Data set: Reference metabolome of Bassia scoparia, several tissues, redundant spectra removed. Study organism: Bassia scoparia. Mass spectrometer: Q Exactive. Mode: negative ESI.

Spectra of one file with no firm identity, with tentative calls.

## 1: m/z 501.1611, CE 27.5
top [over 60%] at m/z 133.0506 [C5H9O4-].
mid [5 to 25%] at m/z 71.0138 [C3H3O2-] / 87.0087 [C3H3O3-] / 89.0243 [C3H5O3-] / 96.9601 / 130.0872 / 134.0374 [C8H6O2-•] / 193.0503 [C10H9O4-] / 367.1028 / 385.1134.
low [up to 5%] at m/z 59.0138 [C2H3O2-] / 85.0294 / 131.0909 / 160.0163 / 175.0401.
What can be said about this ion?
Tentative composition C22H29O13-. Estimated probability 0.53.

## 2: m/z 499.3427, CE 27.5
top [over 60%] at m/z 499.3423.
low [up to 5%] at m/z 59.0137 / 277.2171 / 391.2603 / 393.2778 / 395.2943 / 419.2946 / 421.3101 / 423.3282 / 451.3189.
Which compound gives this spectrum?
The ion is C31H47O5-.

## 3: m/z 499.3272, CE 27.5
top [over 60%] at m/z 59.0138 [C2H3O2-].
mid [5 to 25%] at m/z 277.2169 [C18H29O2-] / 365.2690.
low [up to 5%] at m/z 71.0139 / 91.0401 / 319.2280.
What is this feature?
Tentative composition C27H47O8-. Estimated probability 0.66.
